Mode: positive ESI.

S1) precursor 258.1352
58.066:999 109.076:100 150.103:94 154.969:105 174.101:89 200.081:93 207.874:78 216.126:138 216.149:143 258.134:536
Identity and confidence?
Unassigned. Eluted at 11.8 min.

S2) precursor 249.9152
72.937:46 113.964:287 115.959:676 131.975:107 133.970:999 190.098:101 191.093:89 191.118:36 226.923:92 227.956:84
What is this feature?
Likely inorganic or metal-containing ion. (p = 0.65). Eluted at 11.8 min.

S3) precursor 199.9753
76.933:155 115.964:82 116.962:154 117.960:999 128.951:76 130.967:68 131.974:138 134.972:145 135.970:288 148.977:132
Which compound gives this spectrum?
Likely inorganic or metal-containing ion. (p = 0.80). Eluted at 11.9 min.

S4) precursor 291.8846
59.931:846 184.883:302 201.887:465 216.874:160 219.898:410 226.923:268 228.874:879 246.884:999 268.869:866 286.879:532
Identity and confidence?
Likely inorganic or metal-containing ion. (p = 0.80). Eluted at 11.9 min.

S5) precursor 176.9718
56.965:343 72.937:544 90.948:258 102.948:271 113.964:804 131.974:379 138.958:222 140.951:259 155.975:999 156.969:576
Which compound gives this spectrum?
Likely inorganic or metal-containing ion. (p = 0.80). Eluted at 12.2 min.

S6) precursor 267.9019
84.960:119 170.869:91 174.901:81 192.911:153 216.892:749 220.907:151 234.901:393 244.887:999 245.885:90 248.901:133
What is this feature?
Likely inorganic or metal-containing ion. (p = 0.80). Eluted at 12.3 min.

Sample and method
Instrument: Q Exactive
Sample metadata: method: C18 reversed-phase UHPLC, Q Exactive, LC-MS/MS; run type: blank
Title: ONR - Primary - Standards
Repository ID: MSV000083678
